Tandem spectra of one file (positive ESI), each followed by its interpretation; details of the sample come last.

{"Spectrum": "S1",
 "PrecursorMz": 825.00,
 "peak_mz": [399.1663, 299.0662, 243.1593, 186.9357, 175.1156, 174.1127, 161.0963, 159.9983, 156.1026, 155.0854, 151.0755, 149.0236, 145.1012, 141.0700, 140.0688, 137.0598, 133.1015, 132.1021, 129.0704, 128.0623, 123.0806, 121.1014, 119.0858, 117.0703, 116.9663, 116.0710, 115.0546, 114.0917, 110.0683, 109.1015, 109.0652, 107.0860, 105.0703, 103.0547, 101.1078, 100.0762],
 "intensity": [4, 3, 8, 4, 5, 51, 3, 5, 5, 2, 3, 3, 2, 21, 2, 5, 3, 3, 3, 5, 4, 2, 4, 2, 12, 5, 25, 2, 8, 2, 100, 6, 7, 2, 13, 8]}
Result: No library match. No formula scored well. Small ions: 174.1127 C8H16NO3+, 141.0700 C11H9+, 115.0546 C9H7+, 109.0652 C7H9O+, 101.1078 C5H13N2+. Elutes at 429 s.

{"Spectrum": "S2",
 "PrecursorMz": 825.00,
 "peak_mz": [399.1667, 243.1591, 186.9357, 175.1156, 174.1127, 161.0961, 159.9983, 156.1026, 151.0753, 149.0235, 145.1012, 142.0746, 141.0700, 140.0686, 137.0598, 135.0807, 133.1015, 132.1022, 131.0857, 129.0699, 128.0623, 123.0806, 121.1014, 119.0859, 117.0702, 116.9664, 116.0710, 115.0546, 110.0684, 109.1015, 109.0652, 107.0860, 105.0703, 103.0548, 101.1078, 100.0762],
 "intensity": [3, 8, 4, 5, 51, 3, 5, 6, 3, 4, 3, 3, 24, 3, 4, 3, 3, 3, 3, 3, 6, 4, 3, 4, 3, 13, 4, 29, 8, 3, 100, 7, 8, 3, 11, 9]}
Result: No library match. No formula scored well. Small ions: 174.1127 C8H16NO3+, 141.0700 C11H9+, 115.0546 C9H7+, 109.0652 C7H9O+, 101.1078 C5H13N2+. Elutes at 430 s.

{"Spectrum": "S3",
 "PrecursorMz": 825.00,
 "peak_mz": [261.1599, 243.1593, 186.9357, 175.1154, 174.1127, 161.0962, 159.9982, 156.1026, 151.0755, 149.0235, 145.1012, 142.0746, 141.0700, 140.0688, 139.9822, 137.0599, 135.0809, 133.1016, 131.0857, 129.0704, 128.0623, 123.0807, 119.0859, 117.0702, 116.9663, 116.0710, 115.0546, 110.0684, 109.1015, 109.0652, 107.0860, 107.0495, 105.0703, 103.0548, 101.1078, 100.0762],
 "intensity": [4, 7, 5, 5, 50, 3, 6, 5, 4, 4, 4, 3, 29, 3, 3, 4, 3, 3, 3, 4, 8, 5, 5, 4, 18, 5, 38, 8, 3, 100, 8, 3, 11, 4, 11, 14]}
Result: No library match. No formula scored well. Small ions: 174.1127 C8H16NO3+, 141.0700 C11H9+, 115.0546 C9H7+, 109.0652 C7H9O+, 100.0762 C5H10NO+. Elutes at 430 s.

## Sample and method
Acquired on: Q Exactive HF
Preparation in this study: Natural product mixture at 5 ug/mL; Q Exactive HF; acquisition modes DDA, DIA (SWATH-like) and AIF.
Study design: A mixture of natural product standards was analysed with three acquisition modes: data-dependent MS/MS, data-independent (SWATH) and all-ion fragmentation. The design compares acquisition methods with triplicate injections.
Material: mixture of natural product standards
Method: all-ion fragmentation (AIF), Q Exactive HF
Run type: standard
Dose: 5 ug/mL
Title: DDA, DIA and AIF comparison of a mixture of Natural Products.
Keywords: DDA MS/MS, DIA, AIF, Natural Products
MassIVE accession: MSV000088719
